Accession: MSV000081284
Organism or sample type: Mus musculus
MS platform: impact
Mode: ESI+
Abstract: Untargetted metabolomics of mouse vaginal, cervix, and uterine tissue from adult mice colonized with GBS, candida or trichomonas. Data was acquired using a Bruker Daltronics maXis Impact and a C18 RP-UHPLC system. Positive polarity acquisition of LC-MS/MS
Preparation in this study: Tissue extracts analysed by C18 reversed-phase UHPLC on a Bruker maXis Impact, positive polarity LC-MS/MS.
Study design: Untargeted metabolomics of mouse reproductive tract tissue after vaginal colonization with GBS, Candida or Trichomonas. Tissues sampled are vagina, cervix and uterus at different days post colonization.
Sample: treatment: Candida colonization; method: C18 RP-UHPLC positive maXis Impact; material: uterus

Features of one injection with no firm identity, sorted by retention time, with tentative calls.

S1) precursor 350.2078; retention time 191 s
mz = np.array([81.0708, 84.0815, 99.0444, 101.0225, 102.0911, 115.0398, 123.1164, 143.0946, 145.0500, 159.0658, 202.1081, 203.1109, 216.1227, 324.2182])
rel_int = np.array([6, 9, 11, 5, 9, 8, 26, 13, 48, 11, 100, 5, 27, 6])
label = ["C6H9+", "C5H10N+", "C5H7O2+", "", "C5H12NO+", "C5H7O3+", "C9H15+", "", "C6H9O4+", "C7H11O4+", "C9H16NO4+", "", "C10H18NO4+", ""]
Call: C18H28N3O4+; most likely C18H27N3O4 as [M+H]+. No structure assigned. This scan alone may not settle the call. Confidence 0.75.
Candidates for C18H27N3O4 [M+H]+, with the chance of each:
- Leu-Ala-Phe, CC(C)CC(N)C(=O)NC(C)C(=O)NC(Cc1ccccc1)C(=O)O (0.06)
- Phe-Ala-Ile, CCC(C)C(NC(=O)C(C)NC(=O)C(N)Cc1ccccc1)C(=O)O (0.06)
- Phe-Ile-Ala, CCC(C)C(NC(=O)C(N)Cc1ccccc1)C(=O)NC(C)C(=O)O (0.04)
- Ala-Phe-Leu, CC(C)CC(NC(=O)C(Cc1ccccc1)NC(=O)C(C)N)C(=O)O (0.04)
- Phe-Leu-Ala, CC(C)CC(NC(=O)C(N)Cc1ccccc1)C(=O)NC(C)C(=O)O (0.04)
- something else (0.76)

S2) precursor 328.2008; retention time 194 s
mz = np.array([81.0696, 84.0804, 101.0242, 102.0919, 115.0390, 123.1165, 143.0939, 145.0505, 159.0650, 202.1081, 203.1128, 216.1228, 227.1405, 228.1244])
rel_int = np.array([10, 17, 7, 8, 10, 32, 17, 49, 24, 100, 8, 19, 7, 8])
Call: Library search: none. No formula scored well. Low-mass fragments fit 123.1165 C9H15+, 115.0390 C5H7O3+, 102.0919 C5H12NO+, 101.0242 C4H5O3+, 84.0804 C5H10N+, 81.0696 C6H9+. Possible markers: 84.0804 (lysine or pipecolate immonium).

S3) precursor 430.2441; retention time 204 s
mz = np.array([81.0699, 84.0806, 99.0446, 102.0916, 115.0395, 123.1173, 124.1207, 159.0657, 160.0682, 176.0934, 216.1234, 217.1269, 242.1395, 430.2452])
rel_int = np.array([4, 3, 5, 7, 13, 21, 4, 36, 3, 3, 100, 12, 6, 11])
label = ["", "", "C5H7O2+", "C5H12NO+", "C5H7O3+ from *C(=O)CCC(=O)OC", "C9H15+", "", "C7H11O4+ from *CCOC(=O)CCC(=O)OC", "", "", "C10H18NO4+", "", "C12H20NO4+", "C21H36NO8+ precursor"]
Call: [M+H]+ of C21H35NO8, probably COC(=O)CCC(=O)OCCN1C(C)(C)CC(OC(=O)CCC(=O)OC)CC1(C)C. Confidence 0.78.
Candidates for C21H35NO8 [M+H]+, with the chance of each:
- COC(=O)CCC(=O)OCCN1C(C)(C)CC(OC(=O)CCC(=O)OC)CC1(C)C (0.78)
- something else (0.22)

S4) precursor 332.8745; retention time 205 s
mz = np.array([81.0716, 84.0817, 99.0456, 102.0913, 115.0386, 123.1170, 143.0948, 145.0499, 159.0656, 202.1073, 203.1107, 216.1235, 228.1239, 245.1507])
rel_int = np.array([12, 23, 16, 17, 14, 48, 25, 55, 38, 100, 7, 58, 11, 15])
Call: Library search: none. No formula scored well. Low-mass fragments fit 123.1170 C9H15+, 115.0386 C5H7O3+, 84.0817 C5H10N+. Possible markers: 84.0817 (lysine or pipecolate immonium).

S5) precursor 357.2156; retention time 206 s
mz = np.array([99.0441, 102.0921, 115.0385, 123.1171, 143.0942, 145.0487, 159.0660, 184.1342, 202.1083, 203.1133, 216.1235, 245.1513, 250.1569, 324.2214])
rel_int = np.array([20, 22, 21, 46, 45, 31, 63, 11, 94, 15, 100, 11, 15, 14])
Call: Probably not a sample metabolite as such: magnesium adduct ion, MgC17H34N2O2Cl+. Confidence 0.51.

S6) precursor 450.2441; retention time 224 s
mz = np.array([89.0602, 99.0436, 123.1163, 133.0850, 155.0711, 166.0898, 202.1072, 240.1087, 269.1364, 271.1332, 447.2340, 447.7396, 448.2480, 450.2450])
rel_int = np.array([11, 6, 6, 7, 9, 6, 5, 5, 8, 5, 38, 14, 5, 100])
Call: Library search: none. No formula scored well. Low-mass fragments fit 155.0711 C8H11O3+, 123.1163 C9H15+, 89.0602 C4H9O2+. Possible markers: 89.0602 (polyethylene glycol unit).

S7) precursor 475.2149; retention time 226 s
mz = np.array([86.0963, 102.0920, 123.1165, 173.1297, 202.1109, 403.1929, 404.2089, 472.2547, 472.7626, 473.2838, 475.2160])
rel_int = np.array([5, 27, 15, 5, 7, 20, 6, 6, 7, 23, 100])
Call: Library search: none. No formula scored well. Low-mass fragments fit 123.1165 C9H15+, 102.0920 C5H12NO+, 86.0963 C5H12N+. Possible markers: 86.0963 (leucine or isoleucine immonium).

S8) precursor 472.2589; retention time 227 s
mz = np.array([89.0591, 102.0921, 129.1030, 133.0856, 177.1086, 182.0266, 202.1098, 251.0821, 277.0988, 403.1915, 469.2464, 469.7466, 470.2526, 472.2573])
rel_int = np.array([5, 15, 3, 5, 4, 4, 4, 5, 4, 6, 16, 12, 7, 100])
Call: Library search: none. No formula scored well. Low-mass fragments fit 129.1030 C6H13N2O+, 102.0921 C5H12NO+, 89.0591 C4H9O2+. Possible markers: 89.0591 (polyethylene glycol unit).

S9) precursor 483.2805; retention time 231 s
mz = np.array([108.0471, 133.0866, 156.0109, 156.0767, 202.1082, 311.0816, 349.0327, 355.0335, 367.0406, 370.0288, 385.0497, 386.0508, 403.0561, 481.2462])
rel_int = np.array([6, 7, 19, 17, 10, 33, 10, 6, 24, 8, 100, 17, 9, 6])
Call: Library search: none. No formula scored well. Low-mass fragments fit 156.0767 C6H10N3O2+, 133.0866 C6H13O3+.

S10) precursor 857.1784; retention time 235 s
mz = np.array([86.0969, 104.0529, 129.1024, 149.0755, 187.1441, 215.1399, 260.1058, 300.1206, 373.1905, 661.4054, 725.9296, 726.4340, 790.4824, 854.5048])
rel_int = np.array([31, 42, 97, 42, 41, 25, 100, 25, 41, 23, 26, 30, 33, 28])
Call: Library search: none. No formula scored well. Low-mass fragments fit 86.0969 C5H12N+. Possible markers: 86.0969 (leucine or isoleucine immonium).

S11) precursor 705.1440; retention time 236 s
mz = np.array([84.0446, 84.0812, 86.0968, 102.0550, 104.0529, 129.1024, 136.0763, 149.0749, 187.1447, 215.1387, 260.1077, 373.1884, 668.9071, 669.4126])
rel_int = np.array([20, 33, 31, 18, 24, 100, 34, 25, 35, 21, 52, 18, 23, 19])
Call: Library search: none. No formula scored well. Low-mass fragments fit 136.0763 C8H10NO+, 102.0550 C4H8NO2+, 86.0968 C5H12N+, 84.0812 C5H10N+, 84.0446 C4H6NO+. Possible markers: 136.0763 (tyrosine immonium), 86.0968 (leucine or isoleucine immonium), 84.0812 (lysine or pipecolate immonium).

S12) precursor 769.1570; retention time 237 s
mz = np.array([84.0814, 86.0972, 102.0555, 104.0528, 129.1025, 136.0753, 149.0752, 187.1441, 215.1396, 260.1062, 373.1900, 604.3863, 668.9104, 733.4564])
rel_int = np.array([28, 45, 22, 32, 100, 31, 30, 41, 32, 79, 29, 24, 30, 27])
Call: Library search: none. No formula scored well. Low-mass fragments fit 129.1025 C6H13N2O+, 102.0555 C4H8NO2+, 86.0972 C5H12N+, 84.0814 C5H10N+. Possible markers: 86.0972 (leucine or isoleucine immonium), 84.0814 (lysine or pipecolate immonium).

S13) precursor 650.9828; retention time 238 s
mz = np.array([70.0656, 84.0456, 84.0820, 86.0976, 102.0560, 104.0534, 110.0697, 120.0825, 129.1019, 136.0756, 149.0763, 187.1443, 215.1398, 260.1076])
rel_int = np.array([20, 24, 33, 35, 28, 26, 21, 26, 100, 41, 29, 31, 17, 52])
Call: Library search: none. No formula scored well. Low-mass fragments fit 102.0560 C4H8NO2+, 70.0656 C4H8N+. Possible markers: 70.0656 (proline immonium).

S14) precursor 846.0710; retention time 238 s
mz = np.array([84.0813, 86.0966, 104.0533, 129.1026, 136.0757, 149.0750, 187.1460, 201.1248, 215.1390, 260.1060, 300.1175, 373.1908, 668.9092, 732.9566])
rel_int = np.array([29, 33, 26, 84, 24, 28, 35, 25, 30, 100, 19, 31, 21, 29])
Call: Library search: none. No formula scored well. Low-mass fragments fit 129.1026 C6H13N2O+, 86.0966 C5H12N+, 84.0813 C5H10N+. Possible markers: 86.0966 (leucine or isoleucine immonium), 84.0813 (lysine or pipecolate immonium).

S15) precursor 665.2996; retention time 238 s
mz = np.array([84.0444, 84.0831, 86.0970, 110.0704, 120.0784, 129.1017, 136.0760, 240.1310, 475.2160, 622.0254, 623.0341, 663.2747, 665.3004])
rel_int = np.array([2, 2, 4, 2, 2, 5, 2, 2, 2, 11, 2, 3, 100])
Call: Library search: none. No formula scored well. Low-mass fragments fit 86.0970 C5H12N+, 84.0444 C4H6NO+. Possible markers: 86.0970 (leucine or isoleucine immonium), 84.0444 (glutamate or glutamine fragment).
